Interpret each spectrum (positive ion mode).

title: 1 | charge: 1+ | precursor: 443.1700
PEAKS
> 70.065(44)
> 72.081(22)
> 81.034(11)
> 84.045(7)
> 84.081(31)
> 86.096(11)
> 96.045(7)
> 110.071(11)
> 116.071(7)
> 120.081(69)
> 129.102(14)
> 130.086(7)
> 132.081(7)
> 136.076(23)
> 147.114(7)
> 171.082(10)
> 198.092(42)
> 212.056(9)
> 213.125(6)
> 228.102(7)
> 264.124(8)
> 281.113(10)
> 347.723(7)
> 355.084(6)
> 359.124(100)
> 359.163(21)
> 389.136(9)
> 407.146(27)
Low-mass fragments fit 136.076 C8H10NO+, 132.081 C9H10N+, 130.086 C6H12NO2+, 120.081 C8H10N+, 116.071 C5H10NO2+, 110.071 C5H8N3+, 96.045 C5H6NO+, 86.096 C5H12N+, 84.081 C5H10N+, 84.045 C4H6NO+, 81.034 C5H5O+, 72.081 C4H10N+, 70.065 C4H8N+. Formula: undetermined. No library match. Eluted at 0.5 min.

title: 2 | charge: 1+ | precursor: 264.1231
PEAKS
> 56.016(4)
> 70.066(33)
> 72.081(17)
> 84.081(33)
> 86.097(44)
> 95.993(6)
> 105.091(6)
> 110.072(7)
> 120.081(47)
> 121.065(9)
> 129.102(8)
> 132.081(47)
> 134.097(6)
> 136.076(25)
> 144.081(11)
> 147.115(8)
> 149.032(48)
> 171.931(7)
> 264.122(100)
Ion formula C14H18NO4+; adduct and structure open. A better scan would help confirm this. Estimated probability 0.95. Eluted at 0.5 min.
Peak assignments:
  70.066: C4H8N+
  72.081: C4H10N+
  84.081: C5H10N+
  86.097: C5H12N+
  105.091: C5H13O2+
  120.081: C8H10N+
  121.065: C8H9O+
  132.081: C9H10N+
  134.097: C9H12N+
  136.076: C8H10NO+
  144.081: C10H10N+
  264.122: C14H18NO4+ (precursor)

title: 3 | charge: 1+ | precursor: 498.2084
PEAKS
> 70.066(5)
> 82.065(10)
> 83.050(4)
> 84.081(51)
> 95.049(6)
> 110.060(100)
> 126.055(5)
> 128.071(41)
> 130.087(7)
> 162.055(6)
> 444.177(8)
Low-mass fragments fit 130.087 C6H12NO2+, 128.071 C6H10NO2+, 126.055 C6H8NO2+, 110.060 C6H8NO+, 95.049 C6H7O+, 84.081 C5H10N+, 82.065 C5H8N+, 70.066 C4H8N+. Formula candidates: C22H32N3O10+ 0.49. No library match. Eluted at 0.5 min.

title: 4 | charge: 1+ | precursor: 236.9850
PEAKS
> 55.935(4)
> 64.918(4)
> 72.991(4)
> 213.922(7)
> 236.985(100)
Reads as inorganic or metal-containing ion. Estimated probability 0.65. Eluted at 1.1 min.

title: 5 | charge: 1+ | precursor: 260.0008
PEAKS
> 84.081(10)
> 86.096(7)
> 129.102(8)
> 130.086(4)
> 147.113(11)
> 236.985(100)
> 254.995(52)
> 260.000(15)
Formula: undetermined. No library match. Eluted at 1.1 min.

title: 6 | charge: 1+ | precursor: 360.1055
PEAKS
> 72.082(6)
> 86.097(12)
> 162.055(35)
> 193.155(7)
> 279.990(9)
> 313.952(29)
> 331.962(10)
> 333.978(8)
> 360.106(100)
Low-mass fragments fit 86.097 C5H12N+, 72.082 C4H10N+. Formula: undetermined. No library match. Eluted at 1.7 min.

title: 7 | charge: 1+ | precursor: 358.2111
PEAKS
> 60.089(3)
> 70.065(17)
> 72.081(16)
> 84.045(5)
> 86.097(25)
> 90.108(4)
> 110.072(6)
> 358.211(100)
Low-mass fragments fit 86.097 C5H12N+, 84.045 C4H6NO+, 72.081 C4H10N+, 70.065 C4H8N+. Formula candidates: C20H28N3O3+ 0.09. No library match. Eluted at 2.0 min.

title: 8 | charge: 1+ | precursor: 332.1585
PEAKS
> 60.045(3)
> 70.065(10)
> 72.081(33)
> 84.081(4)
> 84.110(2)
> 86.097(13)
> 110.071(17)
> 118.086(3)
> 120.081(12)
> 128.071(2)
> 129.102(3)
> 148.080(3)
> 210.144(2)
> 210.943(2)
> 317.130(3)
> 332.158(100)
Low-mass fragments fit 129.102 C6H13N2O+, 128.071 C6H10NO2+, 120.081 C8H10N+, 118.086 C5H12NO2+, 110.071 C5H8N3+, 86.097 C5H12N+, 84.081 C5H10N+, 72.081 C4H10N+, 70.065 C4H8N+, 60.045 C2H6NO+. Formula: undetermined. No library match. Eluted at 2.2 min.

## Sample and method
Sample origin: Mus musculus
Acquired on: Q Exactive
Study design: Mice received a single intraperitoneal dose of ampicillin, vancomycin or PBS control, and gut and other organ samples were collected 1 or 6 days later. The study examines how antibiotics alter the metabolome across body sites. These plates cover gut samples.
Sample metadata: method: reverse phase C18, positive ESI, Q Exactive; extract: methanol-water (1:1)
Dataset: ABX 3D Mouse Plates 1-16
